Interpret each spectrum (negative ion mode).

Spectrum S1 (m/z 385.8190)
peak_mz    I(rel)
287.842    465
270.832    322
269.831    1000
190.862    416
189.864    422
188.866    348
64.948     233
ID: Likely inorganic or metal-containing ion. RT 58 s. CE 24.

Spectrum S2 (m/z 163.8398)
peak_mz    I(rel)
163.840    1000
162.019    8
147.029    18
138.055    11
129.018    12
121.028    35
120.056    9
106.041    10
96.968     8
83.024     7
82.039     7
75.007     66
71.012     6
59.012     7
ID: No formula scored well. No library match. RT 60 s. CE 24.

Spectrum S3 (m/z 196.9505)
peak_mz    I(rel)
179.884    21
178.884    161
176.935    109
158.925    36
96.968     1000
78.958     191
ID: Likely inorganic or metal-containing ion. The spectrum may be mixed. RT 60 s. CE 24.

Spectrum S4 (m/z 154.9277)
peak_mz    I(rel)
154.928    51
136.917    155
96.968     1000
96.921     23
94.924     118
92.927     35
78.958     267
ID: Likely inorganic or metal-containing ion. RT 62 s. CE 24.

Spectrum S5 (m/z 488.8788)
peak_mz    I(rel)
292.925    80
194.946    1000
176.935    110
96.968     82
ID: Likely inorganic or metal-containing ion. RT 59 s. CE 24.

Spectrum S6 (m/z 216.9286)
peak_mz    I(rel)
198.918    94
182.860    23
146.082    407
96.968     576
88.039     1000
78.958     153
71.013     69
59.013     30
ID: No formula scored well. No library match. RT 59 s. CE 24.

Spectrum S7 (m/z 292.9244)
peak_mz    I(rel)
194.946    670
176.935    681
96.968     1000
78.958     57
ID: Likely inorganic or metal-containing ion. RT 59 s. CE 24.

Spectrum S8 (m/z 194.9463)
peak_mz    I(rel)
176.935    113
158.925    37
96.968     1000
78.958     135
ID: Likely inorganic or metal-containing ion. RT 59 s. CE 24.

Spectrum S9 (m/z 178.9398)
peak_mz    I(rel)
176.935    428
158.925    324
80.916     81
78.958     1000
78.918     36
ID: Likely inorganic or metal-containing ion. The spectrum may be mixed. RT 61 s. CE 24.

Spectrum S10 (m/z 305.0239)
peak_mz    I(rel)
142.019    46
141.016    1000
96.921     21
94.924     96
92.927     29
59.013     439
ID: Likely salt cluster ion: C8H12O8Na3-. RT 63 s. CE 24.

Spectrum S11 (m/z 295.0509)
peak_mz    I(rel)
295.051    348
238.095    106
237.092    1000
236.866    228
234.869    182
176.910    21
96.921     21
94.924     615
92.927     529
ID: Likely inorganic or metal-containing ion. RT 62 s. CE 24.

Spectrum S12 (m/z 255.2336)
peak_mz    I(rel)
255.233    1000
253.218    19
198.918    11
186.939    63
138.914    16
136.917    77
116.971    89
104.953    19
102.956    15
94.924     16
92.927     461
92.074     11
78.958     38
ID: Ion formula probably C16H31O2-. This scan alone may not settle the call. RT 63 s. CE 24.

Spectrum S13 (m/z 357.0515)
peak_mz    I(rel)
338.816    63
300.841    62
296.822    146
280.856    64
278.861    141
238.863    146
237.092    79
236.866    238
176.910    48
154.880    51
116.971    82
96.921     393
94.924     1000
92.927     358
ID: Likely inorganic or metal-containing ion. The spectrum may be mixed. RT 63 s. CE 24.

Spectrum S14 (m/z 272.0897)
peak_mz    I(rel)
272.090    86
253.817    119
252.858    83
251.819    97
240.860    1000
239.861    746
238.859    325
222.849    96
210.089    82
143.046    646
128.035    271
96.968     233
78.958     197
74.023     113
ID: Mass differences fit C5H7NO3 to 143.046. No formula scored well. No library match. RT 60 s. CE 24.

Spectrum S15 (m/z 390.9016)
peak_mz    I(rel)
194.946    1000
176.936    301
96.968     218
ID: Likely inorganic or metal-containing ion. RT 59 s. CE 24.

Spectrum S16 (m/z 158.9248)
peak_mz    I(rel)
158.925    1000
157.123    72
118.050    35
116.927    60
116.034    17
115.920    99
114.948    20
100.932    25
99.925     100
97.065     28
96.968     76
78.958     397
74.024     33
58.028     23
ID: Ion formula probably CH3O3S3-. The call may need more than this one scan. RT 59 s. CE 24.

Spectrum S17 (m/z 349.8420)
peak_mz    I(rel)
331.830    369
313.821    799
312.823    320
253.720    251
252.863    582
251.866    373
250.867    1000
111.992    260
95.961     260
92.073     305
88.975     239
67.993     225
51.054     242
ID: Likely inorganic or metal-containing ion. RT 58 s. CE 24.

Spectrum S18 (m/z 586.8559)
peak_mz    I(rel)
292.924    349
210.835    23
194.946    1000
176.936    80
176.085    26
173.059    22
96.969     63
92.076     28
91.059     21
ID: Likely inorganic or metal-containing ion. RT 61 s. CE 24.

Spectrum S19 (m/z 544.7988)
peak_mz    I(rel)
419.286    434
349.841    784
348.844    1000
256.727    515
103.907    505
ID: Likely inorganic or metal-containing ion. RT 60 s. CE 24.

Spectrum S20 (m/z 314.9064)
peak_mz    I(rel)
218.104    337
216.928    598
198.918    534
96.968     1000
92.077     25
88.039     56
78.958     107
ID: Likely inorganic or metal-containing ion. RT 61 s. CE 24.

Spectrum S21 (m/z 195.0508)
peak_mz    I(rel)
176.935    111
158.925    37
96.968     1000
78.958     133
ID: Ion formula probably C6H11O7-. Much of the strong signal is not assigned to this ion. The spectrum may be mixed. RT 61 s. CE 24.

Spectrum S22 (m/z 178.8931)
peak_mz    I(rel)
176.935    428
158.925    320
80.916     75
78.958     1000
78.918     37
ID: Likely inorganic or metal-containing ion. The spectrum may be mixed. RT 61 s. CE 24.

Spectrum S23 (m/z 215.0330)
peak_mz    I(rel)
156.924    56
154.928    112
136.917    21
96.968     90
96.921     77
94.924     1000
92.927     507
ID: Likely inorganic or metal-containing ion. RT 62 s. CE 24.

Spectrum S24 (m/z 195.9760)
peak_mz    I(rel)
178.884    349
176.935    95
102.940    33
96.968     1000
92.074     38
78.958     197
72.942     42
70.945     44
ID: Likely inorganic or metal-containing ion. RT 63 s. CE 24.

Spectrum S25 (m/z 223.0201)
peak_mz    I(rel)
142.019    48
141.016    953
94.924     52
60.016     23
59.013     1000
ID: Likely salt cluster ion: C6H9O6Na2-. RT 63 s. CE 24.

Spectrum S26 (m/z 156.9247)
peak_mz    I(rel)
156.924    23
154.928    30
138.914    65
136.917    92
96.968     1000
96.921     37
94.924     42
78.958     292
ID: Likely inorganic or metal-containing ion. RT 62 s. CE 24.

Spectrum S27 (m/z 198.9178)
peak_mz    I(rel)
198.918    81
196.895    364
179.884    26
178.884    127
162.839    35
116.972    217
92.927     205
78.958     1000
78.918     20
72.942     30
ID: Likely inorganic or metal-containing ion. RT 63 s. CE 24.

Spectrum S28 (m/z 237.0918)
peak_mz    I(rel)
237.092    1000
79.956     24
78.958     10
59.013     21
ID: Composition C8H17N2O4S-; not identified further. This scan alone may not settle the call. RT 60 s. CE 24.

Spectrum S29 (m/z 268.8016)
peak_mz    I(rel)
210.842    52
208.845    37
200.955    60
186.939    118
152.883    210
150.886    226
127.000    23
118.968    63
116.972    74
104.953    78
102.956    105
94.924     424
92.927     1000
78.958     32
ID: Likely inorganic or metal-containing ion. RT 64 s. CE 24.

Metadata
Species: Homo sapiens
Acquired on: Thermo Q Exactive Orbitrap
This injection: genotype: IFITM3 overexpression; material: cultured cells; strain: K562; group: K562 Oe-IFITM3; chromatography: Reversed phase; ACQUITY UPLC HSS T3 (150 x 2.1mm,1.8um)
Title: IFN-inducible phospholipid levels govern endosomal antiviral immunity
